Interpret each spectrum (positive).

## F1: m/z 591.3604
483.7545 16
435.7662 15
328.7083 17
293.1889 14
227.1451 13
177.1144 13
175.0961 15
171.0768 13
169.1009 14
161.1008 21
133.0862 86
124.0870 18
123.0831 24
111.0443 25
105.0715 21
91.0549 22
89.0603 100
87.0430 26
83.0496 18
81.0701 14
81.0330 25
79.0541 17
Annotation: Likely HO-PEG13-OH, OCCOCCOCCOCCOCCOCCOCCOCCOCCOCCOCCOCCOCCO (C26H54O14, [M+H]+). Likely class: Organooxygen compounds. Confidence 0.83. tR 11.8 min.
Candidates for C26H54O14 [M+H]+, with the chance of each: HO-PEG13-OH, OCCOCCOCCOCCOCCOCCOCCOCCOCCOCCOCCOCCOCCO (83%) | not listed (17%)
Peaks: m/z 79.0541 C6H7+ | m/z 81.0330 C5H5O+ | m/z 81.0701 C6H9+ | m/z 83.0496 C5H7O+ | m/z 87.0430 C4H7O2+ | m/z 89.0603 C4H9O2+ from *CCOCCO | m/z 91.0549 C7H7+ | m/z 111.0443 C6H7O2+ | m/z 133.0862 C6H13O3+ from *CCOCCOCCO | m/z 169.1009 C13H13+ | m/z 175.0961 C8H15O4+ | m/z 293.1889 C21H25O+

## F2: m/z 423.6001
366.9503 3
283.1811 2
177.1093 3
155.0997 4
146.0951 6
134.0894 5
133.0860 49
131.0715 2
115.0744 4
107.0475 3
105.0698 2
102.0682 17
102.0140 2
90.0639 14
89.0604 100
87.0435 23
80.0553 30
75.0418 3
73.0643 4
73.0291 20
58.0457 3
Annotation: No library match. No formula scored well. tR 11.8 min.

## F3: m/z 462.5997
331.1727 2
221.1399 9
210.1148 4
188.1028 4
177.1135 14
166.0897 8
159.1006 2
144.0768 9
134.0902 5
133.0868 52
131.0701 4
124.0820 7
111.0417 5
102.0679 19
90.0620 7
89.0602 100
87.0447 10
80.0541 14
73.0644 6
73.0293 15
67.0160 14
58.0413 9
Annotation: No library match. No formula scored well. tR 12.0 min.

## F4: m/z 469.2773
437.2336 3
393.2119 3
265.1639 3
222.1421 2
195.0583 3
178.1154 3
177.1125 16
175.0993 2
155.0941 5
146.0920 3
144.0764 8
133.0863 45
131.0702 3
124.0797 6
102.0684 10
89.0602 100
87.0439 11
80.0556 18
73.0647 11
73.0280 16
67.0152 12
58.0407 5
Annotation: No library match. No formula scored well. tR 12.0 min.

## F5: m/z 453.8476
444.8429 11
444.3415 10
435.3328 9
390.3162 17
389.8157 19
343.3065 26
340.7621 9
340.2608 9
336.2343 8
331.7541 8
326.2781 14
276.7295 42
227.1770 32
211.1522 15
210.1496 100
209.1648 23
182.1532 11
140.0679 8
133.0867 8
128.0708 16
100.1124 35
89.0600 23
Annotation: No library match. No formula scored well. tR 12.0 min.

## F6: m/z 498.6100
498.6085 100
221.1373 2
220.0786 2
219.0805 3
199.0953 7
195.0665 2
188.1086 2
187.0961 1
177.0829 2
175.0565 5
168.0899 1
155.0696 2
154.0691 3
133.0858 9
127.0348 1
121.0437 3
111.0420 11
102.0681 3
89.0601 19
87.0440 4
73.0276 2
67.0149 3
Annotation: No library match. No formula scored well. tR 12.1 min.

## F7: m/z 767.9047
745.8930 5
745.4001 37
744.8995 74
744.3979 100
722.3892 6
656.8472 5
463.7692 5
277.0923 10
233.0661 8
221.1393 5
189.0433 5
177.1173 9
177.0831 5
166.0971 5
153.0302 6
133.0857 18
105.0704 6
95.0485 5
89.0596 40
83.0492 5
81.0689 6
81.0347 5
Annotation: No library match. No formula scored well. tR 12.1 min.

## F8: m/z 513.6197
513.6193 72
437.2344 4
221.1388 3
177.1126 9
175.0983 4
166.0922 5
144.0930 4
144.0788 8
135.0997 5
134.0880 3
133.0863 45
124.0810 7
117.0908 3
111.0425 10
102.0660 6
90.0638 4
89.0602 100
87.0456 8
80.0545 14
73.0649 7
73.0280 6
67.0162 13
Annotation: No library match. No formula scored well. tR 12.2 min.

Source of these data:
Species: Mus musculus
Instrument: 6545 Q-TOF LC/MS
Study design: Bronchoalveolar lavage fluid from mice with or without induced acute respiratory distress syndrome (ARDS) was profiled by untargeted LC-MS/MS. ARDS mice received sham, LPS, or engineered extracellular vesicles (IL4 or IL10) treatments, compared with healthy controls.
Preparation in this study: BALF extracted with chloroform-methanol-water (1:3:1); Agilent 6545 Q-TOF, Poroshell 120 SB-C18 reversed-phase column, positive ESI mode, MS1 threshold 1E4, MS2 1E3.
This injection: treatment: ARDS, sham treatment; extract: chloroform-methanol-water (1:3:1); latitude and longitude as deposited: 40.00 N, 83.02 W; material: bronchoalveolar lavage fluid; health: ARDS
Title: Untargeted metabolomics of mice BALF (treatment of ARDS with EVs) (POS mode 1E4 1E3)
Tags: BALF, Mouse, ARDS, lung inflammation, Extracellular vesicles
